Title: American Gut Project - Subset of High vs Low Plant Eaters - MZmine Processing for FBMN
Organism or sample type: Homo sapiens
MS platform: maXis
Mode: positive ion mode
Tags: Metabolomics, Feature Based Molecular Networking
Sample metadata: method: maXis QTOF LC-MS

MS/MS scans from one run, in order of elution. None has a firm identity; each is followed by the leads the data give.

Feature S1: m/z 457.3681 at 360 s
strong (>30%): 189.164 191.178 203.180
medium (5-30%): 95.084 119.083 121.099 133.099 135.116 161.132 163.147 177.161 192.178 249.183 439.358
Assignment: Assigned ions: 191.178 C14H23+, 189.164 C14H21+. [M+H]+ of C30H48O3; a weak lead is Oleanolic acid, CC1(C)CCC2(C(=O)O)CCC3(C)C(=CCC4C5(C)CCC(O)C(C)(C)C5CCC43C)C2C1 or something close to it. Class: Prenol lipids.
Chance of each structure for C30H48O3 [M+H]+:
Oleanolic acid, CC1(C)CCC2(C(=O)O)CCC3(C)C(=CCC4C5(C)CCC(O)C(C)(C)C5CCC43C)C2C1: 20%
Ursolic acid, CC1CCC2(C(=O)O)CCC3(C)C(=CCC4C5(C)CCC(O)C(C)(C)C5CCC43C)C2C1C: 12%
Katonic acid, CC1(C(=O)O)CCC2(C)CCC3(C)C(=CCC4C5(C)CCC(O)C(C)(C)C5CCC43C)C2C1: 7%
Ursolic acid (Malol), CC1CC(C(=O)O)C2CCC3(C)C(=CCC4C5(C)CCC(O)C(C)(C)C5CCC43C)C2C1C: 5%
Oleanolic Acid (Caryophyllin), CC1(C)CC(C(=O)O)C2CCC3(C)C(=CCC4C5(C)CCC(O)C(C)(C)C5CCC43C)C2C1: 5%
none of these: 51%

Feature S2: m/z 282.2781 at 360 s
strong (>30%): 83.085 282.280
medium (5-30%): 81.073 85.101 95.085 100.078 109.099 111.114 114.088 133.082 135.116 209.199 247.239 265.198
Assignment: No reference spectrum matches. No confident formula. Precursor loses H2O + NH3 to 247.239. Low-mass fragments fit 95.085 C7H11+, 85.101 C6H13+, 83.085 C6H11+.

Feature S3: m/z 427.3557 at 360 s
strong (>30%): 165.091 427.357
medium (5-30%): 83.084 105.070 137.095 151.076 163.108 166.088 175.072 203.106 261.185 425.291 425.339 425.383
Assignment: Ion formula probably C29H47O2+.

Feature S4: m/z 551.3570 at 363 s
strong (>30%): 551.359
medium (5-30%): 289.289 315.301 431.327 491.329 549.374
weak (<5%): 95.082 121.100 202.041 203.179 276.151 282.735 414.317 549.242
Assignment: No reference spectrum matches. No confident formula. Low-mass fragments fit 121.100 C9H13+.

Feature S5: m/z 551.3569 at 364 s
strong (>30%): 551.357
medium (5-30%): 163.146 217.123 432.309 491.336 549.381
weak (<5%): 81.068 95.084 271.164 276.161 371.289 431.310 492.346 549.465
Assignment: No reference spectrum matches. No confident formula. Precursor loses C2H4O2 to 491.336.

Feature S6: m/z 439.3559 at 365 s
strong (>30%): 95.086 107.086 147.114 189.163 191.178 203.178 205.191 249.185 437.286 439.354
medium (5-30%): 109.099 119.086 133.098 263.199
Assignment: Main product ions: 203.178 C15H23+, 191.178 C14H23+. Composition C30H47O2+; not identified further.

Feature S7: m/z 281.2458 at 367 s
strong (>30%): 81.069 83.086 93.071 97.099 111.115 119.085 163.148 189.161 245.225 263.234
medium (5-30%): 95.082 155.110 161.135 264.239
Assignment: Assigned ions: 263.234 C18H31O+, 111.115 C8H15+, 97.099 C7H13+. Composition C18H33O2+; not identified further.

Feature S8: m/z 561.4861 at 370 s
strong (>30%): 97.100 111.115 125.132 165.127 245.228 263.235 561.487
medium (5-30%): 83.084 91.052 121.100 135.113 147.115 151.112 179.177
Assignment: Composition C36H65O4+; not identified further. A better scan would help confirm this.

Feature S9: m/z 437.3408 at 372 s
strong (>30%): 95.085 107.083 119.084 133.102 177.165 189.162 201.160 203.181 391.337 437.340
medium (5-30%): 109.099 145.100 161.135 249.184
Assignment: Assigned ions: 189.162 C14H21+, 119.084 C9H11+, 95.085 C7H11+. Composition C30H45O2+; not identified further.

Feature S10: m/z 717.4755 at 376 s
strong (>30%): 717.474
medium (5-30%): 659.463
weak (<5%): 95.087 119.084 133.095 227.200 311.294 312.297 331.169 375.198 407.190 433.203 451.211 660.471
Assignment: [M+Na]+ of C36H70O12; a weak lead is CCCCCCCCCCCCCCCCCC(=O)OCCOCCOCCOCCOCCOCCOCCOCCOCC(=O)O or something close to it. A better scan would help confirm this.
Chance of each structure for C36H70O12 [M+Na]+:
CCCCCCCCCCCCCCCCCC(=O)OCCOCCOCCOCCOCCOCCOCCOCCOCC(=O)O: 63%
none of these: 37%

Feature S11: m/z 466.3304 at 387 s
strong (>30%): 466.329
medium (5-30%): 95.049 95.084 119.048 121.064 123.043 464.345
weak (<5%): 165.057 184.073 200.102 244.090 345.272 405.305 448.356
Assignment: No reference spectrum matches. No confident formula.

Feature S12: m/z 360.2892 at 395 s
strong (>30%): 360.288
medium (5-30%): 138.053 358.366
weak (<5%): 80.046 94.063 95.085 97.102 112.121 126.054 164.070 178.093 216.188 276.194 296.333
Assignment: C23H38NO2+; most likely C23H37NO2 as [M+H]+. No structure assigned.
Chance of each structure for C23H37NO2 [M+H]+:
CC(C)c1cccc(C(C)C)c1OC(=O)NCC1(C)CCCC(C)(C)C1: 14%
4-(hexadec-15-enylamino)benzoic acid, C=CCCCCCCCCCCCCCCNc1ccc(C(=O)O)cc1: 4%
none of these: 82%

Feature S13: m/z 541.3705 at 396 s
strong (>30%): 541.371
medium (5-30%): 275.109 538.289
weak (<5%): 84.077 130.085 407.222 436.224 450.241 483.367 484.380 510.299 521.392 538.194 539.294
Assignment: Composition C28H54NaO8+; not identified further. A better scan would help confirm this.

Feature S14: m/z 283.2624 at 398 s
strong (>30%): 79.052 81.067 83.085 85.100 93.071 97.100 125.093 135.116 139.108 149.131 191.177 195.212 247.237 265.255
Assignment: Fragments: 97.100 C7H13+, 85.100 C6H13+. Composition C18H35O2+; not identified further.

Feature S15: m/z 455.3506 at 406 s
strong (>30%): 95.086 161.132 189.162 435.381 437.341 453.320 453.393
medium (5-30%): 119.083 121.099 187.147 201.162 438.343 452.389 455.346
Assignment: Fragments: 437.341 C30H45O2+, 189.162 C14H21+, 161.132 C12H17+, 95.086 C7H11+. C30H47O3+; most likely C30H46O3 as [M+H]+. No structure assigned.
Chance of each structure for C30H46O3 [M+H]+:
Ganoderic Acid Y, CC(=CCCC(C)C1CCC2(C)C3=CCC4C(C)(CCC(O)C4(C)C)C3=CCC12C)C(=O)O: 30%
Mangiferonic acid, CC(=CCCC(C)C1CCC2(C)C3CCC4C(C)(C)C(=O)CCC45CC35CCC12C)C(=O)O: 6%
none of these: 64%

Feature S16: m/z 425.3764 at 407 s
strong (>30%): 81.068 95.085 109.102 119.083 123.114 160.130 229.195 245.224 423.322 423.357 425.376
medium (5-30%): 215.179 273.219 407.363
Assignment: Main product ions: 245.224 C18H29+, 109.102 C8H13+, 95.085 C7H11+, 81.068 C6H9+. Composition C30H49O+; not identified further.

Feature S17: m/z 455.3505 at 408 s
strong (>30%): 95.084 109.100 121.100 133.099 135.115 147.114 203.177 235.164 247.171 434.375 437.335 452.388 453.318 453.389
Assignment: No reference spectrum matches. No confident formula. Precursor loses H2O to 437.335.

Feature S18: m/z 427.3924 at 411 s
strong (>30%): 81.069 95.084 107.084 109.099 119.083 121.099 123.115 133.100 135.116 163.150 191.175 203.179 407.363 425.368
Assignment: Fragment formulas: 121.099 C9H13+, 95.084 C7H11+. C30H51O+; most likely C30H50O as [M+H]+. No structure assigned.
Chance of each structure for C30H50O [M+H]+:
3-Epilupeol, C=C(C)C1CCC2(C)CCC3(C)C(CCC4C5(C)CCC(O)C(C)(C)C5CCC43C)C12: 20%
cycloartenol, CC(C)=CCCC(C)C1CCC2(C)C3CCC4C(C)(C)C(O)CCC45CC35CCC12C: 12%
Friedelin, CC1C(=O)CCC2C1(C)CCC1C2(C)CCC2(C)C3CC(C)(C)CCC3(C)CCC12C: 9%
beta-amyrin, CC1(C)CCC2(C)CCC3(C)C(=CCC4C5(C)CCC(O)C(C)(C)C5CCC43C)C2C1: 7%
lanosterol, CC(C)=CCCC(C)C1CCC2(C)C3=C(CCC12C)C1(C)CCC(O)C(C)(C)C1CC3: 7%
none of these: 45%

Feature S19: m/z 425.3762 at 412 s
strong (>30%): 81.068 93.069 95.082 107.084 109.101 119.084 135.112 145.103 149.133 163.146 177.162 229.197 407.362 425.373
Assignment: Composition C30H49O+; not identified further.

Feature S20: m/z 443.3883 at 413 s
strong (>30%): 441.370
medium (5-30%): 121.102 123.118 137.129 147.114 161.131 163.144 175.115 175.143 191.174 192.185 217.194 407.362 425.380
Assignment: Peaks explained: 407.362 C30H47+, 147.114 C11H15+. Composition C30H51O2+; not identified further.

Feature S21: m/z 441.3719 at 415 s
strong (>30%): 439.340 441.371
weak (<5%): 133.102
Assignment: Ion formula probably C30H49O2+. Much of the strong signal is not assigned to this ion.

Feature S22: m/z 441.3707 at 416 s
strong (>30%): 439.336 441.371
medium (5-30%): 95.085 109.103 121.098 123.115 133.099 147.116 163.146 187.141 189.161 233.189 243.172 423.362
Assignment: Composition C30H49O2+; not identified further.

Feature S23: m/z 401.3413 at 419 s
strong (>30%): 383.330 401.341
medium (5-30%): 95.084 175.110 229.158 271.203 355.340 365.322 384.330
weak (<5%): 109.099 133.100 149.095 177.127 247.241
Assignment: Fragments: 383.330 C27H43O+, 229.158 C16H21O+, 175.110 C12H15O+, 95.084 C7H11+. C27H45O2+; most likely C27H44O2 as [M+H]+. No structure assigned. Class: Steroids and steroid derivatives.
Chance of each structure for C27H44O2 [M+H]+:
5alpha-Cholestane-3,6-dione, CC(C)CCCC(C)C1CCC2C3CC(=O)C4CC(=O)CCC4(C)C3CCC12C: 7%
CC(C)CCCC(C)C1CCC2C3CC=C4CC(=O)C(O)CC4(C)C3CCC12C: 5%
CC(C)CCCC(C)C1CCC2C3CC=C4CC(=O)CC(O)C4(C)C3CCC12C: 3%
alfacalcidol, C=C1C(=CC=C2CCCC3(C)C2CCC3C(C)CCCC(C)C)CC(O)CC1O: 3%
none of these: 82%

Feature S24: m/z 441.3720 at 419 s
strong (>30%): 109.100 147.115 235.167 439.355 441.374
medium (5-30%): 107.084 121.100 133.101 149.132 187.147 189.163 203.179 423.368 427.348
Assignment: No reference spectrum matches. Candidate ion formulas, none certain: C30H49O2+ (71% of fragment height). If C30H49O2+: fragments: 235.167 C15H23O2+, 203.179 C15H23+, 189.163 C14H21+, 147.115 C11H15+, 109.100 C8H13+, 107.084 C8H11+.

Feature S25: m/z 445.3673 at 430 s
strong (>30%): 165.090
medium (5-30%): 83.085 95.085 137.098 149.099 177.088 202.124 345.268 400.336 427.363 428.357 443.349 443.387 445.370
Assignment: Fragments: 165.090 C10H13O2+, 95.085 C7H11+. Ion formula probably C29H49O3+.

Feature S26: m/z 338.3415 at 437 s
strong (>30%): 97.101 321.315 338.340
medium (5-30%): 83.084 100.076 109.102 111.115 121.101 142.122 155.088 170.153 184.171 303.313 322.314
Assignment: Assigned ions: 321.315 C22H41O+, 97.101 C7H13+, 83.084 C6H11+. C22H44NO+; most likely C22H43NO as [M+H]+. No structure assigned.

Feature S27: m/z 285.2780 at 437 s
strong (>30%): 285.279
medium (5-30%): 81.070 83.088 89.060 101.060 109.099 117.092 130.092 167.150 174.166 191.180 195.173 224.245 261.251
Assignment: Peaks explained: 109.099 C8H13+, 81.070 C6H9+. Composition C18H37O2+; not identified further.

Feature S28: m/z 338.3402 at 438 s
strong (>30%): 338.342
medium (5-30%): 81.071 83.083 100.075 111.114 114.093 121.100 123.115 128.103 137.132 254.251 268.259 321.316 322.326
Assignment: Main product ions: 123.115 C9H15+, 100.075 C5H10NO+. Composition C22H44NO+; not identified further.

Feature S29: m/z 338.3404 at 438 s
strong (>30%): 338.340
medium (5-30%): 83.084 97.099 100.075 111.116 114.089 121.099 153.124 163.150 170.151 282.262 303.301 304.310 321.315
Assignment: Main product ions: 321.315 C22H41O+, 170.151 C10H20NO+, 111.116 C8H15+, 100.075 C5H10NO+, 97.099 C7H13+, 83.084 C6H11+. A weak lead: FA 22:1 amide, C22H43NO, [M+H]+.
